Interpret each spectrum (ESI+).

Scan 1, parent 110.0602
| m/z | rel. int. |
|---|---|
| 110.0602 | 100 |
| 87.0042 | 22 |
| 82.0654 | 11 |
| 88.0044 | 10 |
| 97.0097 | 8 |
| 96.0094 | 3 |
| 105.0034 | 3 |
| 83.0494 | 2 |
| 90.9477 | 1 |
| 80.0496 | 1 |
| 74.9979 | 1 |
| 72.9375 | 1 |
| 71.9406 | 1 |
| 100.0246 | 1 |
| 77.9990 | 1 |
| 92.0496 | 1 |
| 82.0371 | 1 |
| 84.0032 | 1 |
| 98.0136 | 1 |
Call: Composition C6H8NO+; not identified further. This ion alone may not settle the call. Eluted at 534 s.

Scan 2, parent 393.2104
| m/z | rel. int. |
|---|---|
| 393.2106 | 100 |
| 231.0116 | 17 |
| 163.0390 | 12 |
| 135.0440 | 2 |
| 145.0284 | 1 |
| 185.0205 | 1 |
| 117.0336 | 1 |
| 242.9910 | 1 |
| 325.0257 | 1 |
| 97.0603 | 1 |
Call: Composition C16H34NaO9+; not identified further. This ion alone may not settle the call. Eluted at 487 s.

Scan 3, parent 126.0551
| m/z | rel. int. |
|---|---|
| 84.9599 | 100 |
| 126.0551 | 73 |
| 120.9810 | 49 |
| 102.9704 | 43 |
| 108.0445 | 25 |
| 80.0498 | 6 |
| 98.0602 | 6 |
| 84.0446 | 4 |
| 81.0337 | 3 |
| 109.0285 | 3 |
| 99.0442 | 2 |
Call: C6H8NO2+; most likely C6H7NO2 as [M+H]+. No structure assigned. Much of the strong signal is not assigned to this ion. Eluted at 557 s.

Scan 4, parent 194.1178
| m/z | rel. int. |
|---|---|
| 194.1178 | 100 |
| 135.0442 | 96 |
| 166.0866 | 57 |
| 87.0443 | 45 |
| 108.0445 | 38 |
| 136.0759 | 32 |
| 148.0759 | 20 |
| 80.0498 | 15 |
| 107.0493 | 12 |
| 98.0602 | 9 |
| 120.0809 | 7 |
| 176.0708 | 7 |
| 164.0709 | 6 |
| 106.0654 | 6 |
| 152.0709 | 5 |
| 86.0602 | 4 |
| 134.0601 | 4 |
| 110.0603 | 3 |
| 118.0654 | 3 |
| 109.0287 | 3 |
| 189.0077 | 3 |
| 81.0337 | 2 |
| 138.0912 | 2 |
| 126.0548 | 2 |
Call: C11H16NO2+; most likely C11H15NO2 as [M+H]+. No structure assigned. Eluted at 547 s.
Fragment ions: 194.1178 C11H16NO2+ (precursor); 166.0866 C9H12NO2+ (C2H4 lost); 164.0709 C9H10NO2+ (C2H6 lost); 152.0709 C8H10NO2+ (C3H6 lost); 148.0759 C9H10NO+ (C2H6O lost); 136.0759 C8H10NO+ (C3H6O lost); 135.0442 C8H7O2+ (C3H9N lost); 120.0809 C8H10N+ (C3H6O2 lost); 108.0445 C6H6NO+ (C5H10O lost); 107.0493 C7H7O+ (C4H9NO lost); 106.0654 C7H8N+ (C4H8O2 lost); 98.0602 C5H8NO+ (C6H8O lost); 87.0443 C4H7O2+; 86.0602 C4H8NO+; 80.0498 C5H6N+
Chance of each structure: 5% isoproterenol, CC(C)NCC(O)c1ccc(O)c(O)c1 as [M+H-H2O]+; 5% 2-phenyl-2-(propylamino)acetic acid, CCCNC(C(=O)O)c1ccccc1 as [M+H]+; 3% 2-phenyl-2-(propan-2-ylamino)acetic acid, CC(C)NC(C(=O)O)c1ccccc1 as [M+H]+; 87% not listed

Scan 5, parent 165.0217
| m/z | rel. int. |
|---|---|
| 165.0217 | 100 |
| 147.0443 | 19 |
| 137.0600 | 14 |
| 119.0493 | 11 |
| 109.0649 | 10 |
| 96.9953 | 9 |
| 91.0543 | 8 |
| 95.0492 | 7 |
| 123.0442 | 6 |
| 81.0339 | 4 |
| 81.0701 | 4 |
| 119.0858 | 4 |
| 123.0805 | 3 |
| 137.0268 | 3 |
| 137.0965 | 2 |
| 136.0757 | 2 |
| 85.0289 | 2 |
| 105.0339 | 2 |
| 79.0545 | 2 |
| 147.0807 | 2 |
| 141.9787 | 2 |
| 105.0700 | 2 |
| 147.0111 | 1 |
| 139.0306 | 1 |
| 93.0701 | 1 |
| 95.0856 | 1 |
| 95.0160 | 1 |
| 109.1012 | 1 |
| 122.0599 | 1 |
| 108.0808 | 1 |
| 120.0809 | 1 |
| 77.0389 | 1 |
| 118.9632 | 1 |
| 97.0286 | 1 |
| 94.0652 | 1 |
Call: Neutral losses: CO to 137.0268. Small ions: 85.0289 C4H5O2+, 77.0389 C6H5+. No confident formula. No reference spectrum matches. Eluted at 495 s.

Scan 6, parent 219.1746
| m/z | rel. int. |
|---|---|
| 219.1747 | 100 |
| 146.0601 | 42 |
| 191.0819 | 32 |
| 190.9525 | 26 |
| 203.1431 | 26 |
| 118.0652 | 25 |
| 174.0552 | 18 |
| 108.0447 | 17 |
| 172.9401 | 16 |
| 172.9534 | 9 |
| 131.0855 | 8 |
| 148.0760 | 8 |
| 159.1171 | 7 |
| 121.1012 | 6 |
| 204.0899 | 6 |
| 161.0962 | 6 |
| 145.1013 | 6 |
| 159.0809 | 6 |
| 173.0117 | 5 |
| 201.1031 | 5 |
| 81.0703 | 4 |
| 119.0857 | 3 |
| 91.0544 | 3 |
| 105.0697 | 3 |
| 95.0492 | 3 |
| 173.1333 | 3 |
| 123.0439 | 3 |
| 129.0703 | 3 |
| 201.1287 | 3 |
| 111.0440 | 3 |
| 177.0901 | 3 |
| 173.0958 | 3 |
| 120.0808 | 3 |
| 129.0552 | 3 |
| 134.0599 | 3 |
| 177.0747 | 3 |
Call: C15H23O+; most likely C15H22O as [M+H]+. No structure assigned. Much of the strong signal is not assigned to this ion. Eluted at 542 s.

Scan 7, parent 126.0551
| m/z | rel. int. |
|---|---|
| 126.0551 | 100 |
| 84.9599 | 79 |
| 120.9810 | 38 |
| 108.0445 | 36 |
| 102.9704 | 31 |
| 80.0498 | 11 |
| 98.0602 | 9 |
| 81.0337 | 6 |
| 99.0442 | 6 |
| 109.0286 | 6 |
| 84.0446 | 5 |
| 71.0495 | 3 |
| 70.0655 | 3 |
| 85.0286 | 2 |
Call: C6H8NO2+; most likely C6H7NO2 as [M+H]+. No structure assigned. Much of the strong signal is not assigned to this ion. Eluted at 488 s.

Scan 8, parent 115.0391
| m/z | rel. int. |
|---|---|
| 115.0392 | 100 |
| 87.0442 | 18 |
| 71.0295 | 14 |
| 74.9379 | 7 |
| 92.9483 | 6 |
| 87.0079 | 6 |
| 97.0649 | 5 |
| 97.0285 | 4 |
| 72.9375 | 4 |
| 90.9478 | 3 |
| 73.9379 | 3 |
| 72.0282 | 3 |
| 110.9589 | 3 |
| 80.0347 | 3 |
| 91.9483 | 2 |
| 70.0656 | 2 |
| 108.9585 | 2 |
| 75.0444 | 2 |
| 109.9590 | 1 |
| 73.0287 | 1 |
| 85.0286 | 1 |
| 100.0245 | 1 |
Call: Neutral losses: H2O to 97.0285, CO to 87.0442, C2H4 to 87.0079. Small ions: 97.0285 C5H5O2+, 87.0442 C4H7O2+, 87.0079 C3H3O3+, 85.0286 C4H5O2+, 75.0444 C3H7O2+. No confident formula. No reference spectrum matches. Eluted at 560 s.

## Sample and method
Acquired on: Q Exactive
Sample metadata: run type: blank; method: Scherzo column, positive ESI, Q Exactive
Data set: Tomato Endophyte Positive Mode
Tags: Tomato, Endophyte
MassIVE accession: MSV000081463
